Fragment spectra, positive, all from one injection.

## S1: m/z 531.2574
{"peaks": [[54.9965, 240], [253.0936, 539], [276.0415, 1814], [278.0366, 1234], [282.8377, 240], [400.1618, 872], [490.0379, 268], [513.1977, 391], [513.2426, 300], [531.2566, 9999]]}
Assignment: Best ion formula, uncertain: C25H35N6O7+. A better scan would help confirm this. Collision energy 10.
Assigned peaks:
- 531.2566 precursor
- 400.1618 C19H22N5O5+
- 253.0936 C10H13N4O4+

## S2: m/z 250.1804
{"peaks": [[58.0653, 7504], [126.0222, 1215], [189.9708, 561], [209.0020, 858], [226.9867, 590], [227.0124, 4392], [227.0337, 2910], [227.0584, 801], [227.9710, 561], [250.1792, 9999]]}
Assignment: Ion C15H24NO2+, likely [M+H]+ of C15H23NO2; structure open. Collision energy 15.

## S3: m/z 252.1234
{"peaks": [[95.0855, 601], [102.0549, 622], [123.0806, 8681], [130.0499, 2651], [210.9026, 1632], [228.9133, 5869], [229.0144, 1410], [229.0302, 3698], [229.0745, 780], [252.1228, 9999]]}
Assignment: Ion formula C13H18NO4+; adduct and structure open. Collision energy 15.

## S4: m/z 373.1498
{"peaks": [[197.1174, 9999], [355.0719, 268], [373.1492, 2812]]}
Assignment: Ion C17H25O9+, likely [M+H]+ of C17H24O9; structure open. A better scan would help confirm this. Collision energy 15.
Assigned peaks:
- 373.1492 precursor
- 197.1174 C11H17O3+

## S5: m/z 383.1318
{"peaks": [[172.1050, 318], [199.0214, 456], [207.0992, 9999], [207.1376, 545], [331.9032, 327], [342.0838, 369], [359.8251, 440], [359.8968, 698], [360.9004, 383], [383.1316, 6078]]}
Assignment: Ion formula C16H24NaO9+; adduct and structure open. A better scan would help confirm this. Collision energy 15.
Assigned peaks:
- 383.1316 precursor
- 207.1376 C13H19O2+
- 207.0992 C10H16NaO3+
- 199.0214 C6H8NaO6+

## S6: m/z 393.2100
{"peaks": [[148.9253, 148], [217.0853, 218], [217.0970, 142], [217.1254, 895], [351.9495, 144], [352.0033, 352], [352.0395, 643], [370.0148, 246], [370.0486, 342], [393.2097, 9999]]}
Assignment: Ion formula C16H34NaO9+; adduct and structure open. This ion alone may not settle the call. Collision energy 15.

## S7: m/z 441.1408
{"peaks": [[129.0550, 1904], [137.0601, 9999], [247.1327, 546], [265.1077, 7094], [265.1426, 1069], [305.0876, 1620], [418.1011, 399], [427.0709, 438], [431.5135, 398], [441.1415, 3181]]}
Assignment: Losses from the precursor: C6H8O6 to 265.1077. Ranked ion formulas (unconfirmed): C21H21N4O7+ 0.58. Top candidate: [M+H]+ of C21H20N4O7. Under C21H21N4O7+: fragments: 305.0876 C13H13N4O5+, 265.1077 C14H17O5+, 137.0601 C8H9O2+, 129.0550 C6H9O3+. Collision energy 15.

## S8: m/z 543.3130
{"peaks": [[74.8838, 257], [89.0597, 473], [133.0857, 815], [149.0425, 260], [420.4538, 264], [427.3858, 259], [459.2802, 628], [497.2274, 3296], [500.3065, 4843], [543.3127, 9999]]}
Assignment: Losses from the precursor: HNCO to 500.3065. By mass alone: 133.0857 C6H13O3+, 89.0597 C4H9O2+. Collision energy 15.

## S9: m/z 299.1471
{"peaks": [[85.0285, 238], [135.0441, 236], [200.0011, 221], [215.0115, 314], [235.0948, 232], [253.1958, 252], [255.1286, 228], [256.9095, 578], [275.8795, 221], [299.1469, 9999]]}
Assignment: By mass alone: 85.0285 C4H5O2+. Collision energy 20.

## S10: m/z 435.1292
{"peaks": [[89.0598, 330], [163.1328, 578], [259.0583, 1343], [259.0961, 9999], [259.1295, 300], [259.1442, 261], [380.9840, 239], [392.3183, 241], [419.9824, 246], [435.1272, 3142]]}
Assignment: Losses from the precursor: C6H8O6 to 259.0961. By mass alone: 163.1328 C8H19O3+. Collision energy 20.

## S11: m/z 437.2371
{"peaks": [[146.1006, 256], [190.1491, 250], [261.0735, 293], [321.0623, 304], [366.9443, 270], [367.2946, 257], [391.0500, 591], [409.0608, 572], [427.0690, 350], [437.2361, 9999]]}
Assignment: Best ion formula, uncertain: C18H38NaO10+. This ion alone may not settle the call. Collision energy 20.

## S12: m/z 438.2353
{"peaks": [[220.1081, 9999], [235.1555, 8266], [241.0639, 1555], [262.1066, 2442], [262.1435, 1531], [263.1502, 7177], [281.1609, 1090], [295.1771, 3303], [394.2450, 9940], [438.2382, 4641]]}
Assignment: Best ion formula, uncertain: C20H32N5O6+. Collision energy 20.
Assigned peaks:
- 438.2382 precursor
- 394.2450 C19H32N5O4+ (CO2 lost)
- 295.1771 C14H23N4O3+
- 281.1609 C13H21N4O3+
- 262.1435 C15H20NO3+
- 262.1066 C12H14N4O3+•
- 235.1555 C12H19N4O+
- 220.1081 C11H14N3O2+

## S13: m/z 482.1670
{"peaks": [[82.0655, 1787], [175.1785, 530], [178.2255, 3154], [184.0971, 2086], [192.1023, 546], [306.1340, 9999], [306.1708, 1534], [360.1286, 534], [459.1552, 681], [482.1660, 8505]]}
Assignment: Losses from the precursor: C6H8O6 to 306.1340. By mass alone: 82.0655 C5H8N+. Collision energy 20.

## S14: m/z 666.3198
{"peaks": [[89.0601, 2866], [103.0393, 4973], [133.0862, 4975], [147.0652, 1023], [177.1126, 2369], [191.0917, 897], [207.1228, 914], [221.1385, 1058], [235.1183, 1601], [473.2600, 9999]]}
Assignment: Ion C26H52NO18+, likely [M+NH4]+ of C26H48O18; structure open. Collision energy 20.
Assigned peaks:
- 473.2600 C20H41O12+
- 235.1183 C10H19O6+
- 221.1385 C10H21O5+
- 207.1228 C9H19O5+
- 191.0917 C8H15O5+
- 177.1126 C8H17O4+
- 147.0652 C6H11O4+
- 133.0862 C6H13O3+
- 103.0393 C4H7O3+
- 89.0601 C4H9O2+
Ranked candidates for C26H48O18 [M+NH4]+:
- 16% O=C(COCCOCCOCCOCCOCCOCCOCCOCCOCCO)OC1OC(C(=O)O)C(O)C(O)C1O (in silico)
- 84% not listed

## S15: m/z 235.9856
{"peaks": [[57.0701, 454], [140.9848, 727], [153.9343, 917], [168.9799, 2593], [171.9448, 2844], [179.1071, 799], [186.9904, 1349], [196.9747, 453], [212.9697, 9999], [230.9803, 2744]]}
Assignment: Reads as inorganic or metal-containing ion. Collision energy 25.

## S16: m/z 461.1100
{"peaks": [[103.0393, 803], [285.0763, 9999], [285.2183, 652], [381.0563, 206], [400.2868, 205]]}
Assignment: Best ion formula, uncertain: C22H21O11+. Collision energy 25.
Assigned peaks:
- 285.0763 C16H13O5+
- 103.0393 C4H7O3+

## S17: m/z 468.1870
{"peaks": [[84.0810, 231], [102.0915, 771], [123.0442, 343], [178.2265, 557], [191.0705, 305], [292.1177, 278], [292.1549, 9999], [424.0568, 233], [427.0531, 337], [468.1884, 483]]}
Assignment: Best ion formula, uncertain: C22H30NO10+. Collision energy 25.
Assigned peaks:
- 468.1884 precursor
- 292.1549 C16H22NO4+
- 102.0915 C5H12NO+

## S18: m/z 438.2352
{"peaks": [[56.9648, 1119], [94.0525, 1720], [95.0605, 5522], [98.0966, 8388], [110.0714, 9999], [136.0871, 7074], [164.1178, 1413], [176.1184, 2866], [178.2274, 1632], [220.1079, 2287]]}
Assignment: Ion C20H32N5O6+, likely [M+H]+ of C20H31N5O6; structure open. A better scan would help confirm this. Collision energy 60.
Assigned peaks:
- 220.1079 C11H14N3O2+
- 176.1184 C10H14N3+
- 164.1178 C9H14N3+
- 136.0871 C7H10N3+
- 110.0714 C5H8N3+
- 98.0966 C6H12N+
- 95.0605 C5H7N2+
- 94.0525 C5H6N2+•

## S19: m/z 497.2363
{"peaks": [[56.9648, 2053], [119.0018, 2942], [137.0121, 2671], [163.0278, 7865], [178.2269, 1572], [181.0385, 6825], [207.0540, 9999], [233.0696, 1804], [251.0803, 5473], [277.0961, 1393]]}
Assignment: Best ion formula, uncertain: C20H42KO11+. This ion alone may not settle the call. Much of the strong signal is not assigned to this ion. Collision energy 60.

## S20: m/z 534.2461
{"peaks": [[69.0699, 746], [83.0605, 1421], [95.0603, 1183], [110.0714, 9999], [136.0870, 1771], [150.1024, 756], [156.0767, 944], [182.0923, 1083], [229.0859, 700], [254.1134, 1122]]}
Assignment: By mass alone: 156.0767 C6H10N3O2+, 150.1024 C8H12N3+, 136.0870 C7H10N3+, 110.0714 C5H8N3+, 95.0603 C5H7N2+, 83.0605 C4H7N2+, 69.0699 C5H9+. Ranked ion formulas (unconfirmed): C27H40N3O4S2+ 0.09. Collision energy 60.

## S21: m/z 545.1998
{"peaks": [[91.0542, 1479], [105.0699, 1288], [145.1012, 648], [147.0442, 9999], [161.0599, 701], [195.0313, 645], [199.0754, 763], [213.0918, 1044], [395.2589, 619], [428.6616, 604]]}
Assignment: Best ion formula, uncertain: C26H34NaO11+. Collision energy 60.
Assigned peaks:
- 213.0918 C14H13O2+
- 199.0754 C13H11O2+
- 161.0599 C10H9O2+
- 147.0442 C9H7O2+
- 145.1012 C11H13+
- 105.0699 C8H9+
- 91.0542 C7H7+

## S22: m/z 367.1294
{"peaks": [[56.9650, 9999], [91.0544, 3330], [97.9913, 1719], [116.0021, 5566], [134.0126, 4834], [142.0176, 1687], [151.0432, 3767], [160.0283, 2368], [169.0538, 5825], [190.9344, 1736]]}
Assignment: By mass alone: 91.0544 C7H7+. Collision energy 80.

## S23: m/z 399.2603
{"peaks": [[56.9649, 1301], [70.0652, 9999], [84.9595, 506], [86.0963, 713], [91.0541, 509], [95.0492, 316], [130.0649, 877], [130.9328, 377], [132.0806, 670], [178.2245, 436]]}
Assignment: Ion C19H35N4O5+, likely [M+H]+ of C19H34N4O5; structure open. A better scan would help confirm this. Collision energy 80.
Assigned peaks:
- 132.0806 C9H10N+
- 130.0649 C9H8N+
- 91.0541 C7H7+
- 86.0963 C5H12N+
- 70.0652 C4H8N+

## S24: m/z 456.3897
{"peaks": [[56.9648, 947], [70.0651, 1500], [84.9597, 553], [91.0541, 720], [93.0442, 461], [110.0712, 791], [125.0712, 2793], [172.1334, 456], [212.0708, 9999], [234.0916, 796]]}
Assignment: By mass alone: 125.0712 C6H9N2O+, 110.0712 C5H8N3+, 91.0541 C7H7+, 70.0651 C4H8N+. Collision energy 80.

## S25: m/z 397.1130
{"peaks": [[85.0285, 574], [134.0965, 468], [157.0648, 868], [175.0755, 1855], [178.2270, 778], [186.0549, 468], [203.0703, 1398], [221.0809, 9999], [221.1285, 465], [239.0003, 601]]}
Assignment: Ion C18H21O10+, likely [M+H]+ of C18H20O10; structure open. Collision energy 50.
Assigned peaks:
- 221.0809 C12H13O4+
- 203.0703 C12H11O3+
- 175.0755 C11H11O2+
- 157.0648 C11H9O+
- 85.0285 C4H5O2+

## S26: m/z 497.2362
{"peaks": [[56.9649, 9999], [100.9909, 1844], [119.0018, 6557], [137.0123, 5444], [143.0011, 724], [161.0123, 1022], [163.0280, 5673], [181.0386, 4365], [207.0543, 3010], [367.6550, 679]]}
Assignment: Best ion formula, uncertain: C20H42KO11+. This ion alone may not settle the call. Much of the strong signal is not assigned to this ion. Collision energy 80.

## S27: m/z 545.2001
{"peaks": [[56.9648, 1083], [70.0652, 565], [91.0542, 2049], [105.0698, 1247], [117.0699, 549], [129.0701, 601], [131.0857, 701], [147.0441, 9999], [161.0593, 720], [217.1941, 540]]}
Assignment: Best ion formula, uncertain: C26H34NaO11+. Collision energy 80.
Assigned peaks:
- 161.0593 C10H9O2+
- 147.0441 C9H7O2+
- 131.0857 C10H11+
- 129.0701 C10H9+
- 117.0699 C9H9+
- 105.0698 C8H9+
- 91.0542 C7H7+

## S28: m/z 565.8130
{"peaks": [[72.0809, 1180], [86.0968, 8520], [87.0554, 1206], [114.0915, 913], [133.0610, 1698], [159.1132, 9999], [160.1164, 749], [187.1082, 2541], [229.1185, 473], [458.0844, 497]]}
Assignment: By mass alone: 159.1132 C7H15N2O2+, 114.0915 C6H12NO+, 87.0554 C3H7N2O+, 86.0968 C5H12N+, 72.0809 C4H10N+. Collision energy 40.

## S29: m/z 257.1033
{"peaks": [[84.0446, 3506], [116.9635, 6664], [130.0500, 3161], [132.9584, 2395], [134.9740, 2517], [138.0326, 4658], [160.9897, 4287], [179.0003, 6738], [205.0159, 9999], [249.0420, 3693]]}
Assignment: Reads as metal adduct ion. Collision energy 50.

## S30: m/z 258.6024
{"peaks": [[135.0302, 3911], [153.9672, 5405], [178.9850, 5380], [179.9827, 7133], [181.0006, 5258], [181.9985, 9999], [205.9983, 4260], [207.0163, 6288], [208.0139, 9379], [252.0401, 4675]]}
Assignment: Unassigned. Collision energy 50.

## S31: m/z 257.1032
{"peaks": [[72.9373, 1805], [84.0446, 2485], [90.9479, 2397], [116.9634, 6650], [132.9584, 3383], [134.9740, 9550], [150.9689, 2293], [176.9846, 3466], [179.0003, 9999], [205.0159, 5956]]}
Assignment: Ion formula C13H13N4O2+; adduct and structure open. A better scan would help confirm this. Much of the strong signal is not assigned to this ion. Collision energy 60.

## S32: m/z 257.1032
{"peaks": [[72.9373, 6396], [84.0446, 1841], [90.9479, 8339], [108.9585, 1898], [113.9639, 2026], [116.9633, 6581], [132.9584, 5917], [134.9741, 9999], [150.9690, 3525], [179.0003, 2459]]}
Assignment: Ion formula C13H13N4O2+; adduct and structure open. A better scan would help confirm this. Much of the strong signal is not assigned to this ion. Collision energy 80.

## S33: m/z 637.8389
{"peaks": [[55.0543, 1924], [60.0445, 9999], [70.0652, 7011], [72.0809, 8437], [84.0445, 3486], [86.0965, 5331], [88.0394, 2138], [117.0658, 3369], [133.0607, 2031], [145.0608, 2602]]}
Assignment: By mass alone: 145.0608 C5H9N2O3+, 117.0658 C4H9N2O2+, 88.0394 C3H6NO2+, 86.0965 C5H12N+, 84.0445 C4H6NO+, 72.0809 C4H10N+, 70.0652 C4H8N+, 60.0445 C2H6NO+, 55.0543 C4H7+. Collision energy 80.

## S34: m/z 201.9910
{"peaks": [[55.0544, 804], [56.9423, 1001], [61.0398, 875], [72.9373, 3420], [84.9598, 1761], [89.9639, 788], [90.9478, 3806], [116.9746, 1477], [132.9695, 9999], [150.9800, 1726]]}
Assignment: Reads as inorganic or metal-containing ion. Collision energy 50.

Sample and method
Organism listed for the study: Homo sapiens
Dataset: Recurrent unidentified spectra of human urine (consensus spectra)
